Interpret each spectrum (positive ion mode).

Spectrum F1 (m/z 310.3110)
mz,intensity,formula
310.311,999,precursor
293.211,45,
250.178,161,
216.816,76,
128.107,55,C7H14NO+ loss of C13H26
114.092,50,C6H12NO+ loss of C14H28
83.086,53,C6H11+
72.045,97,C3H6NO+
71.086,45,C5H11+
57.071,69,C4H9+
Which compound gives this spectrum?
Composition C20H40NO+; not identified further. (p = 0.99). Retention 321 s.

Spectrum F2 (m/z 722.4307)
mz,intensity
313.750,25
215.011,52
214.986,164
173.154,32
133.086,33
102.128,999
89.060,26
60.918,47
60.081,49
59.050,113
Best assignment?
By mass alone: 102.128 C6H16N+, 59.050 C3H7O+. No formula scored well. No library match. Retention 367 s.

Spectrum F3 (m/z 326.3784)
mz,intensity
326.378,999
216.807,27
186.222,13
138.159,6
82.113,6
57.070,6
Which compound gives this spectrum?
Composition C22H48N+; not identified further. Retention 310 s.

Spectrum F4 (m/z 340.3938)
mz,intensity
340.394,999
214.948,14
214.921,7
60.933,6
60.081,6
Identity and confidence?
Tentative composition C23H50N+. A better scan would help confirm this. Retention 367 s.

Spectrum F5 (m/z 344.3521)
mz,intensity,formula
344.350,127,precursor
284.295,999,C18H38NO+ loss of C3H8O
241.236,69,
88.076,23,
Annotation?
Tentative composition C21H46NO2+. (p = 0.59). Retention 357 s.

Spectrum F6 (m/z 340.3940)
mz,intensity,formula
340.394,999,precursor
60.982,9,
60.081,9,C3H10N+
Best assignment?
Tentative composition C23H50N+. (p = 0.52). Retention 308 s.

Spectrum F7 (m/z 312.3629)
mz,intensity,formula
312.362,999,precursor
289.040,18,
271.029,8,
256.263,9,
97.102,8,C7H13+
85.102,16,C6H13+
83.086,7,C6H11+
71.086,14,C5H11+
69.070,7,C5H9+
57.071,25,C4H9+
Which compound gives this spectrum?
Tentative composition C21H46N+. (p = 0.73). Retention 361 s.

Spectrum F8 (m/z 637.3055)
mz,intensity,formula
637.305,999,precursor
581.243,264,C29H43O8P2+ loss of C4H8
525.180,147,
469.117,61,
393.086,336,C15H23O8P2+
337.023,262,
260.993,34,C5H11O8P2+
147.117,108,C11H15+
83.050,43,C5H7O+
57.071,99,C4H9+
What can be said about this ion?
[M+H]+ of C33H50O8P2; best candidate, uncertain: CC(C)(C)c1ccc(OP2(=O)OCC3(CO2)COP(=O)(Oc2ccc(C(C)(C)C)cc2C(C)(C)C)OC3)c(C(C)(C)C)c1. A better scan would help confirm this. (p = 0.60). Retention 301 s.
Possible structures for C33H50O8P2 [M+H]+ (probability): CC(C)(C)c1ccc(OP2(=O)OCC3(CO2)COP(=O)(Oc2ccc(C(C)(C)C)cc2C(C)(C)C)OC3)c(C(C)(C)C)c1 (0.60) | something else (0.40)

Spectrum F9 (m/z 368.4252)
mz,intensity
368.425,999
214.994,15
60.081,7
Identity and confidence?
Tentative composition C25H54N+. Retention 342 s.

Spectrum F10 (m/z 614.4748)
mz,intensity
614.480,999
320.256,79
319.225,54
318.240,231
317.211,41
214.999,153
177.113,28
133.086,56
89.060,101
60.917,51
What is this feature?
By mass alone: 133.086 C6H13O3+, 89.060 C4H9O2+. Possible markers: 133.086 (polyethylene glycol unit), 89.060 (polyethylene glycol unit). No formula scored well. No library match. Retention 307 s.

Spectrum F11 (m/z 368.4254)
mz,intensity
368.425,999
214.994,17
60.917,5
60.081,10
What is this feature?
Tentative composition C25H54N+. A better scan would help confirm this. Retention 330 s.

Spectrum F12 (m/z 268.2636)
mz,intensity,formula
268.264,999,precursor
216.811,24,
212.120,24,
211.206,14,C14H27O+ loss of C3H7N
111.117,8,C8H15+ loss of C9H19NO
97.101,8,C7H13+ loss of C10H21NO
95.086,17,C7H11+ loss of C10H23NO
71.086,13,C5H11+ loss of C12H23NO
58.066,11,C3H8N+
57.070,19,C4H9+
Which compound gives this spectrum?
Composition C17H34NO+; not identified further. (p = 1.00). Retention 357 s.

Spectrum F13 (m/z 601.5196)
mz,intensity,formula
133.086,318,
121.101,336,C9H13+
109.102,543,C8H13+
97.102,335,C7H13+
95.086,999,C7H11+
89.060,638,
83.086,401,C6H11+
81.071,911,C6H9+
69.071,575,C5H9+
67.055,748,C5H7+
Best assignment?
Tentative composition C39H69O4+. Retention 352 s.

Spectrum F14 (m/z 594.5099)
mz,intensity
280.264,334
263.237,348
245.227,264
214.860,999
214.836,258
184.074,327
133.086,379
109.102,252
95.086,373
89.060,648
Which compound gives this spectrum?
By mass alone: 133.086 C6H13O3+, 109.102 C8H13+, 95.086 C7H11+, 89.060 C4H9O2+. Possible markers: 133.086 (polyethylene glycol unit), 89.060 (polyethylene glycol unit). No formula scored well. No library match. Retention 352 s.

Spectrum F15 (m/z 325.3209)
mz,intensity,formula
284.295,999,C18H38NO+ loss of C2H3N
88.076,27,
Which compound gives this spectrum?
Tentative composition C20H41N2O+. (p = 0.64). Retention 355 s.

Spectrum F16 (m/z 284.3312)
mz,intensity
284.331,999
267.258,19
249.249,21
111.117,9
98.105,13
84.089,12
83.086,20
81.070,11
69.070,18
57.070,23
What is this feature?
Tentative composition C19H42N+. This spectrum alone may not be enough to confirm it. Retention 312 s.

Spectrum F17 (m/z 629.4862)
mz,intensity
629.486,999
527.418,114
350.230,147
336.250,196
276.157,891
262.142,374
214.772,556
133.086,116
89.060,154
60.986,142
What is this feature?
By mass alone: 89.060 C4H9O2+. Possible markers: 89.060 (polyethylene glycol unit). No formula scored well. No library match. Retention 328 s.

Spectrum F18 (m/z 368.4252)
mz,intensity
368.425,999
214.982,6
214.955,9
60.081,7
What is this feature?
Tentative composition C25H54N+. Retention 365 s.

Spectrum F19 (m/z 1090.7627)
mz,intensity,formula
694.486,350,
425.314,587,
298.213,442,C15H28N3O3+
224.164,999,C13H22NO2+
199.144,682,C10H19N2O2+
171.149,304,C9H19N2O+
156.102,509,C8H14NO2+
142.087,922,C7H12NO2+
114.092,501,C6H12NO+
100.113,552,C6H14N+
What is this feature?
Likely formula C55H99N11O11 ([M+H]+, ion C55H100N11O11+). (p = 0.78). Retention 313 s.
Possible structures for C55H99N11O11 [M+H]+ (probability): CCC1NC(=O)CN(C)C(=O)C(C(C)C)N(C)C(=O)C(CC(C)C)N(C)C(=O)C(CC(C)C)N(C)C(=O)C(C)NC(=O)C(C)NC(=O)C(CC(C)C)N(C)C(=O)C(C(C)C)NC(=O)C(CC(C)C)N(C)C(=O)CN(C)C1=O (0.17) | something else (0.83)

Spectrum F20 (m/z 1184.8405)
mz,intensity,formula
425.314,662,
323.232,595,C14H27N8O+
322.212,774,
298.212,738,
224.165,999,C13H22NO2+
199.144,867,C10H19N2O2+
156.102,568,C8H14NO2+
142.086,502,C7H12NO2+
100.113,554,C6H14N+
89.060,443,
What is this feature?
Tentatively CC=CCC(C)C=C1C(=O)NC(CC)C(=O)N(C)CC(=O)N(C)C(CC(C)C)C(=O)NC(C(C)C)C(=O)N(C)C(CC(C)C)C(=O)NC(C)C(=O)NC(C)C(=O)N(C)C(CC(C)C)C(=O)N(C)C(CC(C)C)C(=O)N(C)C(C(C)C)C(=O)N1C or a related isomer (C62H109N11O11, [M+H]+). (p = 0.52). Retention 329 s.
Possible structures (probability): CC=CCC(C)C=C1C(=O)NC(CC)C(=O)N(C)CC(=O)N(C)C(CC(C)C)C(=O)NC(C(C)C)C(=O)N(C)C(CC(C)C)C(=O)NC(C)C(=O)NC(C)C(=O)N(C)C(CC(C)C)C(=O)N(C)C(CC(C)C)C(=O)N(C)C(C(C)C)C(=O)N1C as [M+H]+ (0.21) | CC=CCC(C)C1CC(C)C2C(=O)N(C)C1C(=O)NC(CC)C(=O)N(C)CC(=O)N(C)C(CC(C)C)C(=O)NC(C(C)C)C(=O)N(C)C(CC(C)C)C(=O)NC(C)C(=O)NC(C)C(=O)N(C)C(CC(C)C)C(=O)N(C)C(CC(C)C)C(=O)N2C as [M+H]+ (0.05) | Isocyclosporin A, CC=CCC(C)C1OC(=O)C(C(C)C)N(C)C(=O)C(CC(C)C)N(C)C(=O)C(CC(C)C)N(C)C(=O)C(C)NC(=O)C(C)NC(=O)C(CC(C)C)N(C)C(=O)C(C(C)C)NC(=O)C(CC(C)C)N(C)C(=O)CN(C)C(=O)C(CC)NC(=O)C1NC as [M+H-H2O]+ (0.03) | something else (0.71)

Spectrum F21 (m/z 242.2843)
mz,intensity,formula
242.284,999,precursor
186.222,21,C12H28N+ loss of C4H8
184.205,8,
142.159,31,C9H20N+ loss of C7H16
What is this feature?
[M]+ of C16H36N; probably Tetrabutylammonium, CCCC[N+](CCCC)(CCCC)CCCC or a near isomer. Likely class: Organonitrogen compounds. (p = 0.88). Retention 305 s.
Possible structures for C16H36N [M]+ (probability): Tetrabutylammonium, CCCC[N+](CCCC)(CCCC)CCCC (0.48) | something else (0.52)

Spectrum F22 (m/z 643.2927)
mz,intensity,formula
643.293,999,precursor
302.205,28,C23H26+•
205.203,15,
160.975,14,
89.060,21,
60.984,14,
60.981,21,
What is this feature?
Likely formula C33H50O7P2 ([M+Na]+, ion C33H50NaO7P2+). Likely class: Benzene and substituted derivatives. Another ion of the same compound would help confirm this. (p = 0.89). Retention 367 s.

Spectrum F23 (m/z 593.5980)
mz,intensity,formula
310.311,190,C20H40NO+
293.286,88,C20H37O+
284.295,999,C18H38NO+
217.090,162,
133.086,150,
89.060,362,
83.086,100,C6H11+
71.086,132,C5H11+
69.071,99,C5H9+
57.071,156,C4H9+
Which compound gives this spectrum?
Tentative composition C38H77N2O2+. (p = 0.67). Retention 358 s.

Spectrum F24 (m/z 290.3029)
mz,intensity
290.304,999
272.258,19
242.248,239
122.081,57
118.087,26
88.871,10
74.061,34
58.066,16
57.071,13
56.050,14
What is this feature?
By mass alone: 74.061 C3H8NO+, 58.066 C3H8N+, 57.071 C4H9+, 56.050 C3H6N+. No formula scored well. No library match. Retention 357 s.

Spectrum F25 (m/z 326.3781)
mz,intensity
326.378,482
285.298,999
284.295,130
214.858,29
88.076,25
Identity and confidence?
Composition C22H48N+; not identified further. A better scan would help confirm this. Much of the strong signal is not assigned to this ion. Retention 357 s.

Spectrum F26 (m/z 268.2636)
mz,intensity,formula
268.263,999,precursor
212.120,25,
211.205,14,
109.101,8,C8H13+ loss of C9H21NO
97.102,8,C7H13+ loss of C10H21NO
95.086,13,C7H11+ loss of C10H23NO
85.102,13,C6H13+ loss of C11H21NO
81.070,9,C6H9+ loss of C11H25NO
71.086,15,C5H11+ loss of C12H23NO
57.070,15,C4H9+
Which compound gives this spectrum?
Composition C17H34NO+; not identified further. (p = 1.00). Retention 312 s.

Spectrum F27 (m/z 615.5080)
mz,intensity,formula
615.507,999,precursor
336.251,13,C18H35NNaO3+
334.235,158,C18H33NNaO3+
318.241,44,C18H33NNaO2+
214.863,37,
133.086,22,
89.060,32,
87.045,11,C4H7O2+
71.086,12,C5H11+
60.958,10,
Annotation?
Tentative composition C36H68N2NaO4+. (p = 0.65). Retention 315 s.
Possible structures for C36H68N2O4 [M+Na]+ (probability): CCCCCCCCC=CCCCCCCCC(=O)NOONC(=O)CCCCCCCC=CCCCCCCCC (in silico) (0.16) | something else (0.84)

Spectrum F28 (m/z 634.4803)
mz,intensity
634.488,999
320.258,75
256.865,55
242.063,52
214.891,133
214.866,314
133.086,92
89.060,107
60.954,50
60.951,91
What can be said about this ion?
By mass alone: 133.086 C6H13O3+, 89.060 C4H9O2+. Possible markers: 133.086 (polyethylene glycol unit), 89.060 (polyethylene glycol unit). No formula scored well. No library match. Retention 352 s.

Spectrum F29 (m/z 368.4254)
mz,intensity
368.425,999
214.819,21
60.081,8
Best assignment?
Tentative composition C25H54N+. A better scan would help confirm this. Retention 307 s.

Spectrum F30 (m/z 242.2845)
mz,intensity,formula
242.285,999,precursor
186.222,24,C12H28N+ loss of C4H8
184.207,10,C12H26N+ loss of C4H10
142.159,32,C9H20N+ loss of C7H16
Which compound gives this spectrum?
[M]+ of C16H36N; probably Tetrabutylammonium, CCCC[N+](CCCC)(CCCC)CCCC or a near isomer. Likely class: Organonitrogen compounds. (p = 0.88). Retention 364 s.
Possible structures for C16H36N [M]+ (probability): Tetrabutylammonium, CCCC[N+](CCCC)(CCCC)CCCC (0.48) | something else (0.52)

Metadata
Sample origin: Mus musculus
MS platform: Thermo Q Exactive HF-X Orbitrap
Method: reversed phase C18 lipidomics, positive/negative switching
Material: liver
Extract: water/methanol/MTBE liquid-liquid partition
Genotype: wild type
Strain: C57BL/6J
This injection: experimental factor(s): p53 +/+
Dataset: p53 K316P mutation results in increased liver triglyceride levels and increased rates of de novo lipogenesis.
